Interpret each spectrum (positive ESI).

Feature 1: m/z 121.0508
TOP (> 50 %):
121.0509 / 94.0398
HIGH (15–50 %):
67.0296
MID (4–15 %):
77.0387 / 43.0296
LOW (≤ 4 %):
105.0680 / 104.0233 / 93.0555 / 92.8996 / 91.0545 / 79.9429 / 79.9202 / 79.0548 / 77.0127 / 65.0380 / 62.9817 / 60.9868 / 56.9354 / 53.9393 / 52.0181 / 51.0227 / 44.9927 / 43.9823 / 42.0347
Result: [M+H]+ of C5H4N4, probably Purine, c1ncc2nc[nH]c2n1. Estimated probability 0.84.
Possible structures for C5H4N4 [M+H]+ (probability): 0.84 Purine, c1ncc2nc[nH]c2n1; 0.16 not listed
Annotated peaks: 67.0296 C3H3N2+ loss of C2H2N2; 94.0398 C4H4N3+ loss of HCN; 121.0509 C5H5N4+ (precursor)

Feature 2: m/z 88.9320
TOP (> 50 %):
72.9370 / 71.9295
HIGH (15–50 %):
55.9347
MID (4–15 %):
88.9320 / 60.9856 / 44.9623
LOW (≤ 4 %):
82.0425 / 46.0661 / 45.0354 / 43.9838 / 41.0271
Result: Likely inorganic or metal-containing ion. Estimated probability 0.80.

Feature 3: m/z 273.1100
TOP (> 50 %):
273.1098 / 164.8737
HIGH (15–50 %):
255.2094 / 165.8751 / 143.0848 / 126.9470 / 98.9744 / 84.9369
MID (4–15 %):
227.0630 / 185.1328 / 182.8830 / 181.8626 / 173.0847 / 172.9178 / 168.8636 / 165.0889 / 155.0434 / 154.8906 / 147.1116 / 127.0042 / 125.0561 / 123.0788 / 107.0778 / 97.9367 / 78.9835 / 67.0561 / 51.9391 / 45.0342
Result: Tentative composition C14H18NaO4+. Much of the strong signal is not assigned to this ion.

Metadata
Organism or sample type: Homo sapiens
Instrument: 6545 Q-TOF LC/MS
This injection: dose: 30 uL injection
Data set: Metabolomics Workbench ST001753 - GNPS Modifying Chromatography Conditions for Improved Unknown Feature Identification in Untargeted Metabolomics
